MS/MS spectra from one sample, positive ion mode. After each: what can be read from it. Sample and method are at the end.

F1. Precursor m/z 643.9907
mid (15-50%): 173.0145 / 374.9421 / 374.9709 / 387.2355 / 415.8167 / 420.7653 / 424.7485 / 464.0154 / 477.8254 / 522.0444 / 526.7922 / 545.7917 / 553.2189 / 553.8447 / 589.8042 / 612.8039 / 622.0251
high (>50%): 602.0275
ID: Likely inorganic or metal-containing ion. Elutes at 79 s.

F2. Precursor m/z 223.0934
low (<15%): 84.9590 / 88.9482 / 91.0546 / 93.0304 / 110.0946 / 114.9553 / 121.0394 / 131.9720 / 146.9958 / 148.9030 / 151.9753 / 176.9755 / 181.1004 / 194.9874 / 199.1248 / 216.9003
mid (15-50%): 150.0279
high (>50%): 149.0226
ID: No annotation. Elutes at 258 s.

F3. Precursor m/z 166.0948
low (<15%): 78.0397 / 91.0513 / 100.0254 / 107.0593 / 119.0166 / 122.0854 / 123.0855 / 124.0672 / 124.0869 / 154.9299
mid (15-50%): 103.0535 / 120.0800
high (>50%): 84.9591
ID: By mass alone: 120.0800 C8H10N+. Elutes at 361 s.

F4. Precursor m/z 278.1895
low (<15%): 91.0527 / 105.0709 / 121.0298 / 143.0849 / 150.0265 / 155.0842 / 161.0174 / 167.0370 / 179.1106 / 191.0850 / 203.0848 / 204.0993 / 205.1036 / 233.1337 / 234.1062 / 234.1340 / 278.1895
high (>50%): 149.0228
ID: Ion formula C20H24N+; adduct and structure open. Much of the strong signal is not assigned to this ion. Elutes at 390 s.

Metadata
Mass spectrometer: maXis
Preparation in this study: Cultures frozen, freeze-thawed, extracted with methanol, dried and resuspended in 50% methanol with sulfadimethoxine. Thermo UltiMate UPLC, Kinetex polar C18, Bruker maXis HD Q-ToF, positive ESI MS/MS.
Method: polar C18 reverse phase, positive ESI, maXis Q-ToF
Run type: pooled QC
Dataset: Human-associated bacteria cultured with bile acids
